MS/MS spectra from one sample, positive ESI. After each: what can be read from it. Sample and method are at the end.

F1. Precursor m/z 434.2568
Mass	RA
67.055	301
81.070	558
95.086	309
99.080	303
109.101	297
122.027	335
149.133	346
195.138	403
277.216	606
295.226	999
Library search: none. Ranked ion formulas (unconfirmed): C21H40NO6S+, score 0.89. If right, neutral C21H39NO6S, [M+H]+. Assuming C21H40NO6S+: main product ions: 295.226 C18H31O3+, 277.216 C18H29O2+, 195.138 C12H19O2+, 149.133 C11H17+, 122.027 C3H8NO2S+, 109.101 C8H13+, 99.080 C6H11O+, 95.086 C7H11+, 81.070 C6H9+, 67.055 C5H7+. It comes off at 226 s.

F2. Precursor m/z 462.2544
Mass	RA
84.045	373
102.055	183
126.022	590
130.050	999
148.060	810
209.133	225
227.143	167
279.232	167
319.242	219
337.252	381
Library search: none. No formula scored well. Small ions: 130.050 C5H8NO3+, 102.055 C4H8NO2+, 84.045 C4H6NO+. It comes off at 198 s.

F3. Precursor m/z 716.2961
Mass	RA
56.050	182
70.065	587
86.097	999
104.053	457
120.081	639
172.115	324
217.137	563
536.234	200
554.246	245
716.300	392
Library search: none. No formula scored well. Precursor loses C6H10O5 to 554.246, C6H12O6 to 536.234. Small ions: 120.081 C8H10N+, 86.097 C5H12N+, 70.065 C4H8N+, 56.050 C3H6N+. It comes off at 197 s.

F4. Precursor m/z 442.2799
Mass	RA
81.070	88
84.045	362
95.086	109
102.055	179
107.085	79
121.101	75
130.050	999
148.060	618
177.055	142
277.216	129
Ion C23H40NO7+, likely [M+H]+ of C23H39NO7; structure open. (p = 0.74). It comes off at 231 s.
Assigned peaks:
  277.216: C18H29O2+
  177.055: C10H9O3+
  148.060: C5H10NO4+
  130.050: C5H8NO3+
  121.101: C9H13+
  107.085: C8H11+
  102.055: C4H8NO2+
  95.086: C7H11+
  84.045: C4H6NO+
  81.070: C6H9+

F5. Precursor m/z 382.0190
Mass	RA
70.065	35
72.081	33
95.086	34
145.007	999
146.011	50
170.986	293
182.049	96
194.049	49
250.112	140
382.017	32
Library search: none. No formula scored well. It comes off at 217 s.

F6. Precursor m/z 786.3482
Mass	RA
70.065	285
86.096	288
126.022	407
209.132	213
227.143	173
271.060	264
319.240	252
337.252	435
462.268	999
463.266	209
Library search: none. No formula scored well. Small ions: 86.096 C5H12N+, 70.065 C4H8N+. It comes off at 214 s.

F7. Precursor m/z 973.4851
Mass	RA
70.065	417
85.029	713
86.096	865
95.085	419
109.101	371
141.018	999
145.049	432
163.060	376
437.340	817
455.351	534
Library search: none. No formula scored well. Small ions: 109.101 C8H13+, 95.085 C7H11+, 86.096 C5H12N+, 85.029 C4H5O2+, 70.065 C4H8N+. It comes off at 222 s.

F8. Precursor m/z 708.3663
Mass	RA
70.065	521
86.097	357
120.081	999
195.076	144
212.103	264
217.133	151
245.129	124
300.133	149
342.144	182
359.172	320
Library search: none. No formula scored well. Small ions: 120.081 C8H10N+, 86.097 C5H12N+, 70.065 C4H8N+. It comes off at 199 s.

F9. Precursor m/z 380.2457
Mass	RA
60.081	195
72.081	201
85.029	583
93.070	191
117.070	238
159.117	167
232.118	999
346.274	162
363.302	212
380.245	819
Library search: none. Ranked ion formulas (unconfirmed): C18H38NO5S+, score 0.39. Small ions: 159.117 C12H15+, 117.070 C9H9+, 93.070 C7H9+, 85.029 C4H5O2+, 72.081 C4H10N+, 60.081 C3H10N+. It comes off at 227 s.

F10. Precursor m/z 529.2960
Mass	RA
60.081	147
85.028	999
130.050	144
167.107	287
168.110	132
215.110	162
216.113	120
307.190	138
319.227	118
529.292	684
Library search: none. No formula scored well. Small ions: 130.050 C5H8NO3+, 85.028 C4H5O2+, 60.081 C3H10N+. It comes off at 243 s.

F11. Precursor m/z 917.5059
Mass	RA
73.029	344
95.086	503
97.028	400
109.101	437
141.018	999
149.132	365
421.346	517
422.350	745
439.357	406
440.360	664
Ion formula probably C46H75O18+. What was isolated is the M+2 isotope of that ion. (p = 0.78). It comes off at 194 s.

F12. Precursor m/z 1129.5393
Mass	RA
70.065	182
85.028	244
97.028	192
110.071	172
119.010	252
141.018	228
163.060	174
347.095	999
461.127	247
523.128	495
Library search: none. No formula scored well. Small ions: 110.071 C5H8N3+, 85.028 C4H5O2+, 70.065 C4H8N+. It comes off at 183 s.

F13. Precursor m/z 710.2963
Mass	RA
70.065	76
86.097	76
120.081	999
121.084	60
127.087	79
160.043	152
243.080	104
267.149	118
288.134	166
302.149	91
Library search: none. No formula scored well. Small ions: 127.087 C6H11N2O+, 120.081 C8H10N+, 86.097 C5H12N+, 70.065 C4H8N+. It comes off at 188 s.

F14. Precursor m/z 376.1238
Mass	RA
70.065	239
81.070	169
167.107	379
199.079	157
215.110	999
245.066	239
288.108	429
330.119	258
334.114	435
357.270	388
Ion formula probably C16H26NO5S2+. (p = 0.53). It comes off at 233 s.
Assigned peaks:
  334.114: C14H24NO4S2+
  330.119: C15H24NO3S2+
  288.108: C13H22NO2S2+
  245.066: C11H17O2S2+
  215.110: C11H19O2S+
  199.079: C10H15O2S+
  167.107: C10H15O2+
  81.070: C6H9+
  70.065: C4H8N+

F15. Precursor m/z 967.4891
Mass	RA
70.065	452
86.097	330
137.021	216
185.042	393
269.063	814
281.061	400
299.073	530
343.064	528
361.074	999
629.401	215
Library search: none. No formula scored well. Small ions: 86.097 C5H12N+, 70.065 C4H8N+. It comes off at 192 s.

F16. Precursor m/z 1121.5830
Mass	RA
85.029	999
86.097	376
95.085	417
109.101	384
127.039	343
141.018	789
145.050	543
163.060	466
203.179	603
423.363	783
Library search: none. No formula scored well. Small ions: 109.101 C8H13+, 95.085 C7H11+, 86.097 C5H12N+, 85.029 C4H5O2+. It comes off at 204 s.

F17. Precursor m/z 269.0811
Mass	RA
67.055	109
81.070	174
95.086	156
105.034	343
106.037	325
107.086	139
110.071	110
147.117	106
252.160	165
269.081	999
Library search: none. No formula scored well. Small ions: 110.071 C5H8N3+, 81.070 C6H9+, 67.055 C5H7+. It comes off at 183 s.

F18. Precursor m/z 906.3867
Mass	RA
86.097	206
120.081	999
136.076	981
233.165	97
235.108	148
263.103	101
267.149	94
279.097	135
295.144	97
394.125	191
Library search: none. No formula scored well. Small ions: 136.076 C8H10NO+, 120.081 C8H10N+, 86.097 C5H12N+. It comes off at 182 s.

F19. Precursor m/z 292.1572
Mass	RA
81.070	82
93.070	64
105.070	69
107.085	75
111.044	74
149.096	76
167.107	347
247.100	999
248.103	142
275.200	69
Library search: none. Ranked ion formulas (unconfirmed): C13H26NO4S+, score 0.56. If right, neutral C13H25NO4S, [M+H]+. Assuming C13H26NO4S+: main product ions: 247.100 C11H19O4S+, 167.107 C10H15O2+, 149.096 C10H13O+, 111.044 C6H7O2+, 107.085 C8H11+, 105.070 C8H9+, 93.070 C7H9+, 81.070 C6H9+. Precursor loses C2H7N to 247.100. It comes off at 182 s.

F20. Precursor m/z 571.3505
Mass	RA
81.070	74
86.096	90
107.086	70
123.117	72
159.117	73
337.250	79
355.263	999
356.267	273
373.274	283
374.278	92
Ion C30H51O10+, likely [M+H]+ of C30H50O10; structure open. Some main peaks are unassigned, so the spectrum may be mixed. It comes off at 234 s.

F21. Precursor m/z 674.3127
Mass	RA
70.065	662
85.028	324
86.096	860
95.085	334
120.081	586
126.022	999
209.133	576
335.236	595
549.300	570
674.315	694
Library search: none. No formula scored well. Small ions: 120.081 C8H10N+, 95.085 C7H11+, 86.096 C5H12N+, 85.028 C4H5O2+, 70.065 C4H8N+. It comes off at 204 s.

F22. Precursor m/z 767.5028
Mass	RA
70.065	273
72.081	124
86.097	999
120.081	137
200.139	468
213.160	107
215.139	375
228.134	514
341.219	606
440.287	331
Ion C37H67N8O9+, likely [M+H]+ of C37H66N8O9; structure open. (p = 0.83). It comes off at 200 s.
Assigned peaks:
  228.134: C10H18N3O3+
  215.139: C10H19N2O3+
  213.160: C11H21N2O2+
  200.139: C9H18N3O2+
  120.081: C8H10N+
  86.097: C5H12N+
  72.081: C4H10N+
  70.065: C4H8N+

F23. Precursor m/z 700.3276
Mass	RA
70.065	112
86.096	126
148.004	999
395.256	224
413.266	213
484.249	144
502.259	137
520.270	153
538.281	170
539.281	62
Ion formula probably C35H48N5O8S+. What was isolated is the M+2 isotope of that ion. It comes off at 198 s.

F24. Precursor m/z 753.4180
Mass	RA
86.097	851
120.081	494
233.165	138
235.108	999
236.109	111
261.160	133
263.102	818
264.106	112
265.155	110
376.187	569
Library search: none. No formula scored well. Small ions: 120.081 C8H10N+, 86.097 C5H12N+. It comes off at 225 s.

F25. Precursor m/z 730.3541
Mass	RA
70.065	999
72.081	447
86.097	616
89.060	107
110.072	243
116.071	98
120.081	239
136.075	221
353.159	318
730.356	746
Ion formula probably C38H48N7O8+. (p = 0.54). It comes off at 199 s.
Assigned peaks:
  730.356: precursor
  353.159: C18H25O7+
  136.075: C8H10NO+
  120.081: C8H10N+
  116.071: C5H10NO2+
  110.072: C5H8N3+
  86.097: C5H12N+
  72.081: C4H10N+
  70.065: C4H8N+

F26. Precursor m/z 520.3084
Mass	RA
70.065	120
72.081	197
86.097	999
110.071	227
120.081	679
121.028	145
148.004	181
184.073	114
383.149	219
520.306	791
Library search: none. No formula scored well. Small ions: 120.081 C8H10N+, 86.097 C5H12N+, 72.081 C4H10N+, 70.065 C4H8N+. It comes off at 205 s.

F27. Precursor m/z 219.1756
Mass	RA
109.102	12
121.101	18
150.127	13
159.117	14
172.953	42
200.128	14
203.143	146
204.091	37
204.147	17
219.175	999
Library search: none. No formula scored well. Small ions: 159.117 C12H15+, 121.101 C9H13+, 109.102 C8H13+. It comes off at 225 s.

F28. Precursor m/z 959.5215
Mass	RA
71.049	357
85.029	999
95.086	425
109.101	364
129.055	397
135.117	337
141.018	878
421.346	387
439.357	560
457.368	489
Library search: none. No formula scored well. Small ions: 135.117 C10H15+, 109.101 C8H13+, 95.086 C7H11+, 85.029 C4H5O2+, 71.049 C4H7O+. It comes off at 186 s.

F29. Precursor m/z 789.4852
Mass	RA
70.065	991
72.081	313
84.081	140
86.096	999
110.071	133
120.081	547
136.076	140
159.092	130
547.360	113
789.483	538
Ion C37H66N8NaO9+, likely [M+Na]+ of C37H66N8O9; structure open. Another ion of the same compound would help confirm this. (p = 0.78). It comes off at 201 s.
Assigned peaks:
  789.483: precursor
  159.092: C10H11N2+
  136.076: C8H10NO+
  120.081: C8H10N+
  110.071: C5H8N3+
  86.096: C5H12N+
  84.081: C5H10N+
  72.081: C4H10N+
  70.065: C4H8N+

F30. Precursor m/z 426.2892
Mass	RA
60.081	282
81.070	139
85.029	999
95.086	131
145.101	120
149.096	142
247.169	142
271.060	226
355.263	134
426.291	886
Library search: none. No formula scored well. Small ions: 149.096 C10H13O+, 145.101 C11H13+, 95.086 C7H11+, 85.029 C4H5O2+, 81.070 C6H9+, 60.081 C3H10N+. It comes off at 232 s.

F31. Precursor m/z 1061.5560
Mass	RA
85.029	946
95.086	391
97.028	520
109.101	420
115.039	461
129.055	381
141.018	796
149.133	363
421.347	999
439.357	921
Ion formula probably C52H85O22+. (p = 0.57). It comes off at 191 s.
Assigned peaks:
  439.357: C30H47O2+
  421.347: C30H45O+
  149.133: C11H17+
  141.018: C6H5O4+
  129.055: C6H9O3+
  115.039: C5H7O3+
  109.101: C8H13+
  97.028: C5H5O2+
  95.086: C7H11+
  85.029: C4H5O2+

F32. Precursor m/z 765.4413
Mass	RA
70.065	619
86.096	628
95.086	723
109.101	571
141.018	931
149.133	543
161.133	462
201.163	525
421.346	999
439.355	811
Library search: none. No formula scored well. Small ions: 161.133 C12H17+, 149.133 C11H17+, 109.101 C8H13+, 95.086 C7H11+, 86.096 C5H12N+, 70.065 C4H8N+. It comes off at 194 s.

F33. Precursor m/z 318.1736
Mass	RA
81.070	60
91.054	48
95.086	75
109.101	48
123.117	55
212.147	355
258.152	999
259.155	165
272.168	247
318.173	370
Ion C15H28NO4S+, likely [M+H]+ of C15H27NO4S; structure open. (p = 0.78). It comes off at 235 s.
Assigned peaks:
  318.173: precursor
  272.168: C14H26NO2S+
  258.152: C13H24NO2S+
  212.147: C12H22NS+
  123.117: C9H15+
  109.101: C8H13+
  95.086: C7H11+
  91.054: C7H7+
  81.070: C6H9+

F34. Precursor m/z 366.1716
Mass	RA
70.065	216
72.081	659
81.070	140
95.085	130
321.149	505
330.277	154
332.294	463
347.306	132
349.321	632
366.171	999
Ion formula probably C17H29NNaO4S+. Another ion of the same compound would help confirm this. (p = 0.85). It comes off at 249 s.
Assigned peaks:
  366.171: precursor
  321.149: C16H26NaO3S+
  95.085: C7H11+
  81.070: C6H9+
  72.081: C4H10N+
  70.065: C4H8N+

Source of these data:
Source: Mus musculus
Mass spectrometer: Q Exactive
Study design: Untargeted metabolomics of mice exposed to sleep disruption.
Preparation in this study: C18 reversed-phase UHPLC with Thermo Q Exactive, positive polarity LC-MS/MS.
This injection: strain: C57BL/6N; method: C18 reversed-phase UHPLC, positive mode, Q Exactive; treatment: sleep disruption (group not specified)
Title: ONR MouseStudy
Keywords: Sleep disruption
